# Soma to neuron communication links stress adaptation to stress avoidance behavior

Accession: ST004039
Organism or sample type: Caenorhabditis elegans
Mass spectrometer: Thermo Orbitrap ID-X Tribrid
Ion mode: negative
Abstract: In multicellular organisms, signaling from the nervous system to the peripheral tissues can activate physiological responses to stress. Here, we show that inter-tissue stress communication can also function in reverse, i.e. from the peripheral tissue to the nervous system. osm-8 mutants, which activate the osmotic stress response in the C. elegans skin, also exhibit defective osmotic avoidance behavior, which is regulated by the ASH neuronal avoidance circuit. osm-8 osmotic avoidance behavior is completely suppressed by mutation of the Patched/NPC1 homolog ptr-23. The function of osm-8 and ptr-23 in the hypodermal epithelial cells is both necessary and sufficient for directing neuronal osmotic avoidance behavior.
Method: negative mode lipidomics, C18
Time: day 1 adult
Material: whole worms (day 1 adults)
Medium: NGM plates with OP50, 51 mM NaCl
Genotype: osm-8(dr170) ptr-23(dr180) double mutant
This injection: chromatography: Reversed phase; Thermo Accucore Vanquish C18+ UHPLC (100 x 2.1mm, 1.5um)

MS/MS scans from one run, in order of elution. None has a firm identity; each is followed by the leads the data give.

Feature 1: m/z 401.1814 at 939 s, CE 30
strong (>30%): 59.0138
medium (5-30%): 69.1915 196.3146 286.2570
Ion formula C19H29O9-; adduct and structure open. A better scan would help confirm this. (p = 0.96) The spectrum may be mixed.
Fragment ions: m/z 59.0138 C2H3O2-

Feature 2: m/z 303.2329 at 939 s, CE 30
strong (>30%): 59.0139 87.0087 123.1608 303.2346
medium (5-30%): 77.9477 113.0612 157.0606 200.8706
Ion formula C20H31O2-; adduct and structure open. A better scan would help confirm this. The spectrum may be mixed.

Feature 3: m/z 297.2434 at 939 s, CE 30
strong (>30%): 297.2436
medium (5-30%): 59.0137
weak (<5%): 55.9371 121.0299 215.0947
Ion formula C18H33O3-; adduct and structure open. The spectrum may be mixed.

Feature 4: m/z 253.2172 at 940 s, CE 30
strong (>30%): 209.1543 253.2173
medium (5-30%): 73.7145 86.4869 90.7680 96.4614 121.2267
Ion formula C16H29O2-; adduct and structure open. A better scan would help confirm this. The spectrum may be mixed.

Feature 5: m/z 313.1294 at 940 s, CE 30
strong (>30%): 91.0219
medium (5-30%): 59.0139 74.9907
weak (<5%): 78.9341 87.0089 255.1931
Ion formula probably C15H21O7-. A better scan would help confirm this. Some main peaks are unassigned, so the spectrum may be mixed. The spectrum may be mixed.

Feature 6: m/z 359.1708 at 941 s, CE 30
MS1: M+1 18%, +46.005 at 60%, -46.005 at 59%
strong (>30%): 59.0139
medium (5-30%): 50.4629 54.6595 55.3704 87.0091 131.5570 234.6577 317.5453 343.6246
Ion formula C17H27O8-; adduct and structure open. (p = 0.97).
Fragment ions: m/z 87.0091 C3H3O3-; m/z 59.0139 C2H3O2-

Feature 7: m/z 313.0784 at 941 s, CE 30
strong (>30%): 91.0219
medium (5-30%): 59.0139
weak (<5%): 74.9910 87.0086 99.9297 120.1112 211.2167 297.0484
Tentative formulas, best first: C11H21O6S2-, score 0.74. The first would be C11H22O6S2 as [M-H]-. Assuming C11H21O6S2-: main product ions: 91.0219 C3H7OS-, 59.0139 C2H3O2-. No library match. The spectrum may be mixed.

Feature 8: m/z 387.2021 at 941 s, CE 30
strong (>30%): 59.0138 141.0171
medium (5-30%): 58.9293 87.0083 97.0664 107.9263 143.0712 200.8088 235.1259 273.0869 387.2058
Ion formula C19H31O8-; adduct and structure open. A better scan would help confirm this. (p = 0.95) The spectrum may be mixed.
Fragment ions: m/z 387.2058 C19H31O8- (precursor); m/z 143.0712 C7H11O3-; m/z 97.0664 C6H9O-; m/z 87.0083 C3H3O3-; m/z 59.0138 C2H3O2-

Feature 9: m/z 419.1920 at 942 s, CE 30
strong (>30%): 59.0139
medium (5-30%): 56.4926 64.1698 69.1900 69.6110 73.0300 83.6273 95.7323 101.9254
Ion formula C19H31O10-; adduct and structure open. Some main peaks are unassigned, so the spectrum may be mixed. The spectrum may be mixed.

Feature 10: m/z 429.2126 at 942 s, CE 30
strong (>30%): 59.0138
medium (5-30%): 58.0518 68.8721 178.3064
Ion formula probably C21H33O9-. A better scan would help confirm this. (p = 0.72) The spectrum may be mixed.
Fragment ions: m/z 59.0138 C2H3O2-

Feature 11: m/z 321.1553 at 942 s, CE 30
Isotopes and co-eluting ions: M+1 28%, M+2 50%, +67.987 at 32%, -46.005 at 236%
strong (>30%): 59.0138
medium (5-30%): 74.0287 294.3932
Ion formula probably C14H25O8-. A better scan would help confirm this. (p = 0.89).
Fragment ions: m/z 59.0138 C2H3O2-

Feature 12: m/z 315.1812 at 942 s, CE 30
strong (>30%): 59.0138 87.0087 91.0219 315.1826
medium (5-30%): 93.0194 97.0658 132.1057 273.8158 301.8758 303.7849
Ion formula C16H27O6-; adduct and structure open. A better scan would help confirm this. (p = 0.97) The spectrum may be mixed.
Fragment ions: m/z 315.1826 C16H27O6- (precursor); m/z 97.0658 C6H9O-; m/z 93.0194 C2H5O4-; m/z 87.0087 C3H3O3-; m/z 59.0138 C2H3O2-

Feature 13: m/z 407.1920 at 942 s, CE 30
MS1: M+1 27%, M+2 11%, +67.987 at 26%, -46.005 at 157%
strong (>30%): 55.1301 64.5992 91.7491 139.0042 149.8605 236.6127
Ion formula C18H31O10-; adduct and structure open. A better scan would help confirm this. Some main peaks are unassigned, so the spectrum may be mixed.

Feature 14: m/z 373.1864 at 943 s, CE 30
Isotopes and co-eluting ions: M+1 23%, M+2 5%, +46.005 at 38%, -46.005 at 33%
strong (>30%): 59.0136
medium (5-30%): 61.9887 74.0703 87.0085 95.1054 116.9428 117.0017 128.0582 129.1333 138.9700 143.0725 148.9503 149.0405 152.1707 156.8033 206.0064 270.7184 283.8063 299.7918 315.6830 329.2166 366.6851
Ion formula probably C18H29O8-. Some main peaks are unassigned, so the spectrum may be mixed.

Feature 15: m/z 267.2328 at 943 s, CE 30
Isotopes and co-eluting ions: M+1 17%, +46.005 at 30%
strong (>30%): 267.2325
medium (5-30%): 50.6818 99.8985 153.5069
Ion formula probably C17H31O2-. A better scan would help confirm this.
